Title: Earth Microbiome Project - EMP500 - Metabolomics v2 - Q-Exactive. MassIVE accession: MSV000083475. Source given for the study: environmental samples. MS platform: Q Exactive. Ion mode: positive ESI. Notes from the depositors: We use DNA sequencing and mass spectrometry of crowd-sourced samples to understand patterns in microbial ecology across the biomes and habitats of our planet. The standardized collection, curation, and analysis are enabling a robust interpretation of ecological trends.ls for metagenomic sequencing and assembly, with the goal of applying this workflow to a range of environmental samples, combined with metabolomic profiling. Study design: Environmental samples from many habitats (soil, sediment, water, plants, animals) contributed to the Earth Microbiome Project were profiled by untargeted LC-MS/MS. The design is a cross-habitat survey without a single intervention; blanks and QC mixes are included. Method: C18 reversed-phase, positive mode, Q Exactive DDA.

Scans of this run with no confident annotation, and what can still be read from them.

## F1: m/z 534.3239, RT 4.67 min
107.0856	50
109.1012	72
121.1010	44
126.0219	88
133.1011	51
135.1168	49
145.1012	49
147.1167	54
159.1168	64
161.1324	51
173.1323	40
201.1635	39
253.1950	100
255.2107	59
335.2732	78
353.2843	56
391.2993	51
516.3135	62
Neutral losses: H2O to 516.3135. Tentative formulas, best first: C30H48NO5S+ 0.87. If C30H48NO5S+: fragment formulas: 516.3135 C30H46NO4S+, 391.2993 C28H39O+, 353.2843 C25H37O+, 335.2732 C25H35+, 255.2107 C19H27+, 253.1950 C19H25+, 201.1635 C15H21+, 173.1323 C13H17+, 161.1324 C12H17+, 159.1168 C12H15+, 147.1167 C11H15+, 145.1012 C11H13+, 135.1168 C10H15+, 133.1011 C10H13+, 126.0219 C2H8NO3S+, 121.1010 C9H13+, 109.1012 C8H13+, 107.0856 C8H11+.

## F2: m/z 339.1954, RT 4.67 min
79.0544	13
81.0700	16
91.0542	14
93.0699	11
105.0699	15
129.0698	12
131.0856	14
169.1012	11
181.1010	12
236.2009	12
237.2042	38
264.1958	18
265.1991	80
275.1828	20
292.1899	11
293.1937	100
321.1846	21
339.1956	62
Tentative composition C22H27O3+.

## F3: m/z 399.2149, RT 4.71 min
67.0546	8	C5H7+
79.0544	8	C6H7+
81.0700	13	C6H9+
91.0542	8	C7H7+
93.0699	9	C7H9+
95.0856	9	C7H11+
105.0699	12	C8H9+
107.0855	11	C8H11+
109.1011	10	C8H13+
119.0857	11	C9H11+
131.0855	8	C10H11+
133.1010	8	C10H13+
145.1013	14	C11H13+
147.1168	8	C11H15+
159.1169	13	C12H15+
381.2046	15	C22H30NaO4+ (H2O lost)
381.3148	16
399.2138	100	C22H32NaO5+ (precursor)
Tentative composition C22H32NaO5+. Confidence 0.70.

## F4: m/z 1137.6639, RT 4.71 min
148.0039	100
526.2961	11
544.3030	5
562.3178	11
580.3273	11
Ion C58H102N2NaO14S2+, likely [2M+Na]+ of C29H51NO7S; structure open. This ion alone may not settle the call. Confidence 0.81.

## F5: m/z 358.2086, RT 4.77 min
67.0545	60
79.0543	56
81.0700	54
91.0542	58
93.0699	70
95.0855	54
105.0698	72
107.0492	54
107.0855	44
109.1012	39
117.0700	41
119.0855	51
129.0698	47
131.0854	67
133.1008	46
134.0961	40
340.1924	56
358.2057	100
Tentative composition C22H29O4+. What was isolated is the M+1 isotope of that ion. Confidence 0.53.

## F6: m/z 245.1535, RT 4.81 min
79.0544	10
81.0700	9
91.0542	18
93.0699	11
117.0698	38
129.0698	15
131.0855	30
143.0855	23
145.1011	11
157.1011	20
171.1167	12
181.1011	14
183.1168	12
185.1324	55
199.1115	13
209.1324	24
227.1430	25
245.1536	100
Neutral losses: H2O to 227.1430, 2 H2O to 209.1324, C2H6O to 199.1115, C2H4O2 to 185.1324. Small ions: 171.1167 C13H15+, 157.1011 C12H13+, 145.1011 C11H13+, 143.0855 C11H11+, 131.0855 C10H11+, 129.0698 C10H9+, 117.0698 C9H9+, 93.0699 C7H9+, 91.0542 C7H7+, 81.0700 C6H9+, 79.0544 C6H7+. Possible markers: 91.0542 (benzyl or tropylium).

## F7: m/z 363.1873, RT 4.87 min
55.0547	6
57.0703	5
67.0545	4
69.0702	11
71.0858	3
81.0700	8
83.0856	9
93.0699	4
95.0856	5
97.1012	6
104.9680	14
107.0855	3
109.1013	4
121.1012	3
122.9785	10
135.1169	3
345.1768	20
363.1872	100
Neutral losses: H2O to 345.1768. Small ions: 135.1169 C10H15+, 121.1012 C9H13+, 109.1013 C8H13+, 107.0855 C8H11+, 97.1012 C7H13+, 95.0856 C7H11+, 93.0699 C7H9+, 83.0856 C6H11+, 81.0700 C6H9+, 71.0858 C5H11+, 69.0702 C5H9+, 67.0545 C5H7+, 57.0703 C4H9+, 55.0547 C4H7+.

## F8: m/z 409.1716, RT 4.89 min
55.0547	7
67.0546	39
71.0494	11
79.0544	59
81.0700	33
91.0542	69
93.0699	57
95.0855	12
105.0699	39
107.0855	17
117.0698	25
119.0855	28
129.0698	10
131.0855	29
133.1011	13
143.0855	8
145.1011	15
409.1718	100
Small ions: 145.1011 C11H13+, 143.0855 C11H11+, 133.1011 C10H13+, 131.0855 C10H11+, 129.0698 C10H9+, 119.0855 C9H11+, 117.0698 C9H9+, 107.0855 C8H11+, 105.0699 C8H9+, 95.0855 C7H11+, 93.0699 C7H9+, 91.0542 C7H7+, 81.0700 C6H9+, 79.0544 C6H7+, 71.0494 C4H7O+, 67.0546 C5H7+, 55.0547 C4H7+. Possible markers: 91.0542 (benzyl or tropylium). Tentative formulas, best first: C17H29O11+ 0.43.

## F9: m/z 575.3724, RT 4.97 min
81.0701	13	C6H9+
95.0855	13	C7H11+
97.1013	14	C7H13+
107.0855	14	C8H11+
126.0219	70	C2H8NO3S+
133.1013	13	C10H13+
145.1011	44	C11H13+
147.1165	13	C11H15+
159.1169	46	C12H15+
171.1167	15	C13H15+
199.1483	15	C15H19+
227.1790	15	C17H23+
241.1952	13	C18H25+
250.1107	19	C10H20NO4S+
253.1951	28	C19H25+
379.2996	58
504.3141	100	C29H46NO4S+ (H9NO3 lost)
522.3249	62	C29H48NO5S+ (2 H2O + NH3 lost)
[M+NH4]+ of C29H51NO7S; a weak lead is CC(CCCC(C)C1CCC2C3C(O)CC4CC(O)CCC4(C)C3CC(O)C12C)C(=O)NCCS(=O)(=O)O or something close to it. Confidence 0.52.
Ranked candidates for C29H51NO7S [M+NH4]+: CC(CCCC(C)C1CCC2C3C(O)CC4CC(O)CCC4(C)C3CC(O)C12C)C(=O)NCCS(=O)(=O)O (0.27); CC(CCCC(C)C1CCC2C3C(O)CC4CC(O)CC(O)C4(C)C3CCC12C)C(=O)NCCS(=O)(=O)O (0.03); none of these (0.70)

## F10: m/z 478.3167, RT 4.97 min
67.0547	5	C5H7+
79.0545	7	C6H7+
81.0700	8	C6H9+
91.0543	6	C7H7+
93.0699	8	C7H9+
95.0853	6	C7H11+
100.0758	20	C5H10NO+
101.0598	41	C5H9O2+
105.0700	11	C8H9+
107.0855	5	C8H11+
117.0701	6	C9H9+
118.0863	100	C5H12NO2+
129.0699	6	C10H9+
131.0858	7	C10H11+
133.1009	5	C10H13+
143.0855	5	C11H11+
145.1015	4	C11H13+
159.1169	4	C12H15+
Tentative composition C27H44NO6+. Confidence 0.77.

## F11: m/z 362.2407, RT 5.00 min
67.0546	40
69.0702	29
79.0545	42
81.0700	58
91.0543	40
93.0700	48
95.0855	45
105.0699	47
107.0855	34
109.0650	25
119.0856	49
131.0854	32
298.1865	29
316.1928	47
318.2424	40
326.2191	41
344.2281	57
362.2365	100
Ion C22H33O4+, likely [M+H]+ of C22H32O4; structure open. What was isolated is the M+1 isotope of that ion. Confidence 0.75.

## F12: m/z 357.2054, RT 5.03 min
67.0545	17	C5H7+
79.0544	19	C6H7+
81.0700	27	C6H9+
91.0542	23	C7H7+
93.0699	28	C7H9+
95.0855	15	C7H11+
105.0699	19	C8H9+
109.0648	25	C7H9O+
117.0698	17	C9H9+
119.0855	19	C9H11+
121.0647	17	C8H9O+
129.0697	18	C10H9+
131.0855	22	C10H11+
143.0854	19	C11H11+
147.0804	19	C10H11O+
321.1843	19	C22H25O2+ (2 H2O lost)
339.1940	66
357.2044	100	C22H29O4+ (precursor)
The ion is C22H29O4+. Confidence 0.94.

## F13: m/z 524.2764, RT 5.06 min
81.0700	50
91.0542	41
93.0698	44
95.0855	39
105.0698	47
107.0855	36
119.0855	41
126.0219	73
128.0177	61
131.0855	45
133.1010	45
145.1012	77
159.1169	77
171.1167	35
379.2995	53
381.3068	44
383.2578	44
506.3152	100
Neutral losses: C2H8NO4P to 383.2578. Small ions: 171.1167 C13H15+, 159.1169 C12H15+, 145.1012 C11H13+, 133.1010 C10H13+, 131.0855 C10H11+, 119.0855 C9H11+, 107.0855 C8H11+, 105.0698 C8H9+, 95.0855 C7H11+, 93.0698 C7H9+, 91.0542 C7H7+, 81.0700 C6H9+. Possible markers: 91.0542 (benzyl or tropylium).

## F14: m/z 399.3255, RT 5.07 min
79.0543	35	C6H7+
81.0700	53	C6H9+
91.0542	41	C7H7+
93.0698	36	C7H9+
95.0855	35	C7H11+
105.0697	34	C8H9+
107.0855	44	C8H11+
109.1011	53	C8H13+
117.0698	34	C9H9+
119.0855	39	C9H11+
143.0857	32	C11H11+
145.1011	45	C11H13+
147.1169	32	C11H15+
159.1165	39	C12H15+
307.2051	32
381.2035	84
381.3145	69	C27H41O+ (H2O lost)
399.3252	100	C27H43O2+ (precursor)
The ion is C27H43O2+. Confidence 0.95.
Ranked candidates: C=C1CCC(O)CC1=CC=C1CCCC2(C)C1CCC2C(C)C=CCC(C)(C)O as [M+H]+ (0.24); Secalciferol, C=C1CCC(O)CC1=CC=C1CCCC2(C)C1CCC2C(C)CCC(O)C(C)(C)O as [M+H-H2O]+ (0.10); 9,10-seco-5,7,10(19),22-cholestatetraene-1,3-diol, C=C1C(=CC=C2CCCC3(C)C2CCC3C(C)C=CCC(C)C)CC(O)CC1O as [M+H]+ (0.07); Calcitriol, C=C1C(=CC=C2CCCC3(C)C2CCC3C(C)CCCC(C)(C)O)CC(O)CC1O as [M+H-H2O]+ (0.06); C=C1CCC(O)CC1=CC=C1CCCC2(C)C1CCC2C(CO)CCCC(C)(C)O as [M+H-H2O]+ (0.04); none of these (0.49)

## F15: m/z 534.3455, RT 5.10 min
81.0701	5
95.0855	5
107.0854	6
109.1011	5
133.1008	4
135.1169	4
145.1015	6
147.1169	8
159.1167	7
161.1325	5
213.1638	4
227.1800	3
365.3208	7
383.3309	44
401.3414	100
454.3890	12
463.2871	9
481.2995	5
Ion C27H52NO7S+, likely [M+NH4]+ of C27H48O7S; structure open.
